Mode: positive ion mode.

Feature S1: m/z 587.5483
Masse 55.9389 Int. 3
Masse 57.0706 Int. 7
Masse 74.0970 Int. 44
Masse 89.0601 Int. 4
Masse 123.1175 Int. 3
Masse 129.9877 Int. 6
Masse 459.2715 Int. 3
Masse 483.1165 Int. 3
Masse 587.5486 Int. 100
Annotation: Small ions: 123.1175 C9H15+, 89.0601 C4H9O2+, 74.0970 C4H12N+. Retention 646 s.

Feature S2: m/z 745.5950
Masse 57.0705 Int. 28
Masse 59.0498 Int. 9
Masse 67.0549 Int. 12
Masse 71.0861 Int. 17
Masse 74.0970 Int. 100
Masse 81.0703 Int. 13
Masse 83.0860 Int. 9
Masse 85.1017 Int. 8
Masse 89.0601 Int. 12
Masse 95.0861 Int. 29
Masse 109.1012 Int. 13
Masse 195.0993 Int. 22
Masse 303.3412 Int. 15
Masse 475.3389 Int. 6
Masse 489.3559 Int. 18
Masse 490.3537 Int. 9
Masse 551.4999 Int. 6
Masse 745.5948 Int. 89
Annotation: Small ions: 109.1012 C8H13+, 95.0861 C7H11+, 89.0601 C4H9O2+, 85.1017 C6H13+, 83.0860 C6H11+, 81.0703 C6H9+, 74.0970 C4H12N+, 71.0861 C5H11+, 67.0549 C5H7+, 57.0705 C4H9+. Retention 646 s.

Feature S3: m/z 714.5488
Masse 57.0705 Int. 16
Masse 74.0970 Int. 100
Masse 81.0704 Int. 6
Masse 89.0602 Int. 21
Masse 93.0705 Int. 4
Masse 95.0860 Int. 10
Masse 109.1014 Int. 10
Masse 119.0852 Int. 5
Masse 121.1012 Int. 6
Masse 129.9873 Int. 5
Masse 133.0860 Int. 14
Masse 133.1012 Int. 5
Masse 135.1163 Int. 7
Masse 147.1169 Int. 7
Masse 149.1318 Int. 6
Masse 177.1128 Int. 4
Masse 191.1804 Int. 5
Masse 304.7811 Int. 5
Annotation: Small ions: 147.1169 C11H15+, 133.0860 C6H13O3+, 121.1012 C9H13+, 109.1014 C8H13+, 95.0860 C7H11+, 89.0602 C4H9O2+, 81.0704 C6H9+, 74.0970 C4H12N+, 57.0705 C4H9+. Tentative formulas, best first: C38H77NNaO9+ (score 0.11, explains 81%). Retention 646 s.

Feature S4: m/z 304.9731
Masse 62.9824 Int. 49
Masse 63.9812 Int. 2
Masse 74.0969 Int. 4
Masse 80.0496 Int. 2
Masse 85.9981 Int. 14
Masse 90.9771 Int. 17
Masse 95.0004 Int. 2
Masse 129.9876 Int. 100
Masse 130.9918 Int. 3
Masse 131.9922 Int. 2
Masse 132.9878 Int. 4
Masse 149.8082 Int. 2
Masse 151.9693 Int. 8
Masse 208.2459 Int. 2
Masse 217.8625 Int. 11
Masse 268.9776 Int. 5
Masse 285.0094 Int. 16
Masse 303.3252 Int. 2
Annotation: Reads as inorganic or metal-containing ion. Confidence 0.80. Retention 647 s.

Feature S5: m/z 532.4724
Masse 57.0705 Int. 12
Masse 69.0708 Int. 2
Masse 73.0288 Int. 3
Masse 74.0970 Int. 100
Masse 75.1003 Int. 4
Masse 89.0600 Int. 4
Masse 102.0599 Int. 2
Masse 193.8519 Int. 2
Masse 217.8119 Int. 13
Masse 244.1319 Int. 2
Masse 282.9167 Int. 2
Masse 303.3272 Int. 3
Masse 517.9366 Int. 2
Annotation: Best ion formula, uncertain: C34H62NO3+. This scan alone may not settle the call. Confidence 0.88. Retention 648 s.
Peaks:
57.0705 C4H9+

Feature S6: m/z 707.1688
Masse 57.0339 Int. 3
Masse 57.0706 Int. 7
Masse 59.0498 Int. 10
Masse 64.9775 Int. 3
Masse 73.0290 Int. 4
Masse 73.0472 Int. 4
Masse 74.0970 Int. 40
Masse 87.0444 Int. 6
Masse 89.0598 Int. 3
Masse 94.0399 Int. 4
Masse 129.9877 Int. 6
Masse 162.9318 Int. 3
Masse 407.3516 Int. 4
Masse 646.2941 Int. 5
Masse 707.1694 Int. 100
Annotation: Small ions: 94.0399 C4H4N3+, 89.0598 C4H9O2+, 87.0444 C4H7O2+, 74.0970 C4H12N+, 73.0290 C3H5O2+, 57.0339 C3H5O+. Retention 649 s.

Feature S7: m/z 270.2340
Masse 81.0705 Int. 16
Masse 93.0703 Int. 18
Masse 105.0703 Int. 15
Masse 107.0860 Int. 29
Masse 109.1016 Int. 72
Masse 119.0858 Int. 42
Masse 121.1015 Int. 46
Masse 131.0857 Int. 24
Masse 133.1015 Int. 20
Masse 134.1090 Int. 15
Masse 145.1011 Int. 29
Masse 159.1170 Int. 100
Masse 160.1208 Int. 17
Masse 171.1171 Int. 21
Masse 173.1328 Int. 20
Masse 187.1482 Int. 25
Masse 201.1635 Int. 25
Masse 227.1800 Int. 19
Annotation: Not annotated. Retention 649 s.

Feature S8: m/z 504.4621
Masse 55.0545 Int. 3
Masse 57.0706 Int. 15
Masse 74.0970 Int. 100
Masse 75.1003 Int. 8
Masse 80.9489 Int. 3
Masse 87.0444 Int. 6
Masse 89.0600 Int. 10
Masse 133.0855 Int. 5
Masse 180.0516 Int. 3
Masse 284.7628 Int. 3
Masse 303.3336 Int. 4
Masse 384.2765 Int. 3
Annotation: Tentative formulas, best first: C29H62NO5+ (score 0.73, explains 49%). Under C29H62NO5+: fragments: 87.0444 C4H7O2+, 57.0706 C4H9+. Retention 651 s.

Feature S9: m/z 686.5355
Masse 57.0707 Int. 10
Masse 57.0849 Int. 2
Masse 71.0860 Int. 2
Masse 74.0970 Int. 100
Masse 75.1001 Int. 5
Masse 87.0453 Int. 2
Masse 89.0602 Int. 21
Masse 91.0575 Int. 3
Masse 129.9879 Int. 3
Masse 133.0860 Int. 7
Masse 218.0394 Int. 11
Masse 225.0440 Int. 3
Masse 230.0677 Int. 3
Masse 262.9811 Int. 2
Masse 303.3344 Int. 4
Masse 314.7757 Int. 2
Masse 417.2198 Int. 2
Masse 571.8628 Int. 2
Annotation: Small ions: 133.0860 C6H13O3+, 89.0602 C4H9O2+, 74.0970 C4H12N+. Retention 653 s.

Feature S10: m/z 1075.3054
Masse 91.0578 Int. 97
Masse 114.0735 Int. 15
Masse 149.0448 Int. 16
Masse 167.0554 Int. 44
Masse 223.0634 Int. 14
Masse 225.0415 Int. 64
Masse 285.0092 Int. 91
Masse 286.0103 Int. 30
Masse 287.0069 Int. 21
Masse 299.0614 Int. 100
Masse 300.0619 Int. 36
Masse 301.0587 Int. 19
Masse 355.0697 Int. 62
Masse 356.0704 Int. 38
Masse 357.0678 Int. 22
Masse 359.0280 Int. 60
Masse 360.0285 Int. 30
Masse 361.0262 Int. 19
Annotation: Reads as siloxane background ion. Confidence 0.95. Retention 659 s.

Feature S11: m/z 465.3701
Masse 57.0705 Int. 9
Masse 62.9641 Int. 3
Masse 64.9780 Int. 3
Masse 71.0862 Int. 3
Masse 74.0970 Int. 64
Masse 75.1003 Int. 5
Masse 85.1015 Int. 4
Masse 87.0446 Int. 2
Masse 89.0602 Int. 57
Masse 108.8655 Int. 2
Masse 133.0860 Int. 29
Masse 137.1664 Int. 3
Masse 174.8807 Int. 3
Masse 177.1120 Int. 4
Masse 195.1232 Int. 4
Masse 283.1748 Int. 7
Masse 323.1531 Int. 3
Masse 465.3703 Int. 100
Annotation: Small ions: 133.0860 C6H13O3+, 89.0602 C4H9O2+, 85.1015 C6H13+, 74.0970 C4H12N+. Retention 659 s.

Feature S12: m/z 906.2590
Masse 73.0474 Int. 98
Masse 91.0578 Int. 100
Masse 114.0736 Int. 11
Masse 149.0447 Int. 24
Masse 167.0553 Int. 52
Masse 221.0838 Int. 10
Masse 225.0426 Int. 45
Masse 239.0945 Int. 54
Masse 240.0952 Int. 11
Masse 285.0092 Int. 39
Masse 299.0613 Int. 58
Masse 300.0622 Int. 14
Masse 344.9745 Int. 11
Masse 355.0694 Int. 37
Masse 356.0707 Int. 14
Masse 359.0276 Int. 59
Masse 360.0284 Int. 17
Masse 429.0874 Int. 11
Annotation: Reads as siloxane background ion. Confidence 0.95. Retention 660 s.

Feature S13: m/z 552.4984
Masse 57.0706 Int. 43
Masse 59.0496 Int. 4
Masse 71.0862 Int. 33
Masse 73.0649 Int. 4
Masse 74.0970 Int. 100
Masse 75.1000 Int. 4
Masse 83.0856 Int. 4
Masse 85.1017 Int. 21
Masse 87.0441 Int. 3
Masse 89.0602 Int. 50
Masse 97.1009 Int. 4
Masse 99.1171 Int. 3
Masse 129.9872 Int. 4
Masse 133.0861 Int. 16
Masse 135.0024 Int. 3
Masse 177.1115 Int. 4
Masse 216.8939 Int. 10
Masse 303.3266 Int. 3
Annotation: Small ions: 133.0861 C6H13O3+, 89.0602 C4H9O2+, 85.1017 C6H13+, 74.0970 C4H12N+, 71.0862 C5H11+. Retention 660 s.

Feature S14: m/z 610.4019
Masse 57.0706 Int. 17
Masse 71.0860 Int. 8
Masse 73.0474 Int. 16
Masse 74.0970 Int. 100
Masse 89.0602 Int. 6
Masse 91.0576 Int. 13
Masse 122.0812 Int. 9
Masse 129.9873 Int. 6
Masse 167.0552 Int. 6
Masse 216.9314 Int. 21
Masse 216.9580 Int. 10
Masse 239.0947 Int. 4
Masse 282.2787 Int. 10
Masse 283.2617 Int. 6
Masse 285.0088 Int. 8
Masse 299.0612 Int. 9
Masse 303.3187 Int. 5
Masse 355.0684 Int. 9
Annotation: Small ions: 122.0812 C4H12NO3+, 89.0602 C4H9O2+, 74.0970 C4H12N+, 71.0860 C5H11+. Retention 660 s.

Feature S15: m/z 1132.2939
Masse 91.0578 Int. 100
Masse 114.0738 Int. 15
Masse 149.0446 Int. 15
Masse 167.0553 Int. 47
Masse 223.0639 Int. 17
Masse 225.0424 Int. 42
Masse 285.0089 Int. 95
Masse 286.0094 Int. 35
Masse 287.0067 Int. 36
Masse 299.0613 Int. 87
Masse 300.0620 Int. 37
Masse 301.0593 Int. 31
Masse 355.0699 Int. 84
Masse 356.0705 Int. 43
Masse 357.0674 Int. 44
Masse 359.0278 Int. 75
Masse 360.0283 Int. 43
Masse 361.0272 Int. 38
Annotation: Reads as siloxane background ion. Confidence 0.95. Retention 663 s.

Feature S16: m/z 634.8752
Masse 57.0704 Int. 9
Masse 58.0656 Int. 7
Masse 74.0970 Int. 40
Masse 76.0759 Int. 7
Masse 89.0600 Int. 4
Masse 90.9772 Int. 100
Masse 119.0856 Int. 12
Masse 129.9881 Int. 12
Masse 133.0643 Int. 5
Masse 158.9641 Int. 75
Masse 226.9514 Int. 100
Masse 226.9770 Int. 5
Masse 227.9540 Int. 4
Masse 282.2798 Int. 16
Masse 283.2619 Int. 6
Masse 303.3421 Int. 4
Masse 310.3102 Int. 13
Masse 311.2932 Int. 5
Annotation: Reads as inorganic or metal-containing ion. This scan alone may not settle the call. Confidence 0.78. Retention 666 s.

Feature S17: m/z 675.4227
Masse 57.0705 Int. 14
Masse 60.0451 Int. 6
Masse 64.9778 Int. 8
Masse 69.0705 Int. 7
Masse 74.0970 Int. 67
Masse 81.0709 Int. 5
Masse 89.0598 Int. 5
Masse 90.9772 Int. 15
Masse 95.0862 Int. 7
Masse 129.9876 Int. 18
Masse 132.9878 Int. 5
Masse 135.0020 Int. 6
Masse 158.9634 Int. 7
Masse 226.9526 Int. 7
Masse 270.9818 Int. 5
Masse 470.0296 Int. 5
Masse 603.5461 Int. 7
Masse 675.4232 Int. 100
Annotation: Small ions: 95.0862 C7H11+, 89.0598 C4H9O2+, 74.0970 C4H12N+, 69.0705 C5H9+. Retention 667 s.

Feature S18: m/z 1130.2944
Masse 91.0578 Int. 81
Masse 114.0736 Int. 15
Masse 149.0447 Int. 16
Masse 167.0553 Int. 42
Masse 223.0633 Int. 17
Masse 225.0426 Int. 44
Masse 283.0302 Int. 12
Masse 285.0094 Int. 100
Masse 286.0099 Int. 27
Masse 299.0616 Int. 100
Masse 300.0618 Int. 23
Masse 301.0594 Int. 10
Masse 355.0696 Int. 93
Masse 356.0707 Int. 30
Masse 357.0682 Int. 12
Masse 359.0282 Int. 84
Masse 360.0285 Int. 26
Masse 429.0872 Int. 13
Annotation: Reads as siloxane background ion. Confidence 0.95. Retention 669 s.

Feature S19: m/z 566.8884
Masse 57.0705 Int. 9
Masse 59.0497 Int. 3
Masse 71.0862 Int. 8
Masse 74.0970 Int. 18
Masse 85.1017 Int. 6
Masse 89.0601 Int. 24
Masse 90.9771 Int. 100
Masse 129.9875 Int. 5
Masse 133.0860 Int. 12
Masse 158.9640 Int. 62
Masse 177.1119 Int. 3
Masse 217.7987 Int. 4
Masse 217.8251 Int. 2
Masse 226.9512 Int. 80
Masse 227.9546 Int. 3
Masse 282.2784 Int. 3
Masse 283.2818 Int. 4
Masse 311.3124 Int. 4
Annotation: Reads as inorganic or metal-containing ion. Confidence 0.80. Retention 672 s.

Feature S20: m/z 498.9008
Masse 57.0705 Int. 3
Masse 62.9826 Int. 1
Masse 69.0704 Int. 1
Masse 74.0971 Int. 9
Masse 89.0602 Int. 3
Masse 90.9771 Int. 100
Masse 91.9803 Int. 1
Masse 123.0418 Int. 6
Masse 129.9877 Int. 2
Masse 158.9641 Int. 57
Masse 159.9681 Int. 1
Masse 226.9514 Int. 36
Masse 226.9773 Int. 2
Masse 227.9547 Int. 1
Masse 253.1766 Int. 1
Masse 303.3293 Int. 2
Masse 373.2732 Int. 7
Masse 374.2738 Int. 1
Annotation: Likely salt cluster ion: C7H3O10F6Na6+. Confidence 0.96. Retention 673 s.

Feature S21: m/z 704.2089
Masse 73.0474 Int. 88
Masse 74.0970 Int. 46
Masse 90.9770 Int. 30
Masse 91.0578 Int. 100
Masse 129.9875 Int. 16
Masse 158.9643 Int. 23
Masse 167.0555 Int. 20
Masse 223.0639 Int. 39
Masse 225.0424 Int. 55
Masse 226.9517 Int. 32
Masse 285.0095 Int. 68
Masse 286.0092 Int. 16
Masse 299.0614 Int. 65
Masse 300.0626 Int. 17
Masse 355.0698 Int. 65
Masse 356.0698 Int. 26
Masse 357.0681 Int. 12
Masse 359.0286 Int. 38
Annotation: Reads as siloxane background ion. Confidence 0.95. Retention 673 s.

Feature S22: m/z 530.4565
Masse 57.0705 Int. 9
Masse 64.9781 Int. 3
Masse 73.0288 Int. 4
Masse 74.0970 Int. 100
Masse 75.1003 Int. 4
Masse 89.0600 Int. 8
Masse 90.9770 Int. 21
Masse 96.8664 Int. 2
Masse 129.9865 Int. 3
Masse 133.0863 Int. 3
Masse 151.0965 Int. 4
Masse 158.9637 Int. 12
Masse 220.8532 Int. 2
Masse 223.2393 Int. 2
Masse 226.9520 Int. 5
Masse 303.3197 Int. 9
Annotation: Best ion formula, uncertain: C34H60NO3+. Another ion of the same compound would help confirm this. Confidence 0.61. Retention 675 s.
Peaks:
74.0970 C4H12N+
57.0705 C4H9+

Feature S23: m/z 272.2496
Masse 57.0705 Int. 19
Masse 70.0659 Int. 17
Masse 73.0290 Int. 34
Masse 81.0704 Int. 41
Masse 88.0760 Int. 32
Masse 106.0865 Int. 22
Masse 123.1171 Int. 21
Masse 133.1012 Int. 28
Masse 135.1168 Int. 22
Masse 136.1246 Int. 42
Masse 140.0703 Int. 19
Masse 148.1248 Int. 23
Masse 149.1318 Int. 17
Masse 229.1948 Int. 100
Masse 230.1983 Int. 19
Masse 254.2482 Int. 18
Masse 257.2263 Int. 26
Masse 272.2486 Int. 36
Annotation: No confident match or formula. Retention 677 s.

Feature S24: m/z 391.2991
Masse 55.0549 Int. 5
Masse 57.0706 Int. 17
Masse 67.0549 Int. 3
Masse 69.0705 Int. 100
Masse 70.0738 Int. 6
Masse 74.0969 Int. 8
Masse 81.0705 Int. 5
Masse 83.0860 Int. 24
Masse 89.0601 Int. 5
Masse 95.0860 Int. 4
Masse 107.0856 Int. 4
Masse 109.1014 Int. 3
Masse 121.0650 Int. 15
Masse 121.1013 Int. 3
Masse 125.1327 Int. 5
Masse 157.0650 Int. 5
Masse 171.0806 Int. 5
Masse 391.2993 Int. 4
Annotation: Tentative formulas, best first: C28H39O+ (score 0.80, explains 66%). Under C28H39O+: fragment formulas: 171.0806 C12H11O+, 157.0650 C11H9O+, 125.1327 C9H17+, 121.0650 C8H9O+, 95.0860 C7H11+, 83.0860 C6H11+, 81.0705 C6H9+, 69.0705 C5H9+, 57.0706 C4H9+, 55.0549 C4H7+. Retention 680 s.

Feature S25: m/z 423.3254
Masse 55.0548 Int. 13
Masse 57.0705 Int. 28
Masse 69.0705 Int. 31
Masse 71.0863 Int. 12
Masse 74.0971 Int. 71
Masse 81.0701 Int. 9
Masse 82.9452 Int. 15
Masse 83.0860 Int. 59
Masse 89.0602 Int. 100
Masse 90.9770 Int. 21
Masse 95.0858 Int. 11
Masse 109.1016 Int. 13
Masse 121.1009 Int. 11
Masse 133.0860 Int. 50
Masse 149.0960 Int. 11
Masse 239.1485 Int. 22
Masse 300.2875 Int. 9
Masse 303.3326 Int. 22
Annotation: Best ion formula, uncertain: C29H43O2+. The call may need more than this one scan. Confidence 0.74. Retention 681 s.
Peaks:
149.0960 C10H13O+
121.1009 C9H13+
109.1016 C8H13+
95.0858 C7H11+
83.0860 C6H11+
81.0701 C6H9+
71.0863 C5H11+
69.0705 C5H9+
57.0705 C4H9+
55.0548 C4H7+

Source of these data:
Source given for the study: environmental samples
Instrument: Q Exactive HF
Preparation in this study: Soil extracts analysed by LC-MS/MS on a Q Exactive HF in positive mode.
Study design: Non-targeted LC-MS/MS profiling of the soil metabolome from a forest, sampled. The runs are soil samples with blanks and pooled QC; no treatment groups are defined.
Method: positive mode LC-MS/MS, Q Exactive HF
Material: forest soil
Setting: forest
Study: Tuebingen Forest Soil Meta-Metabolome
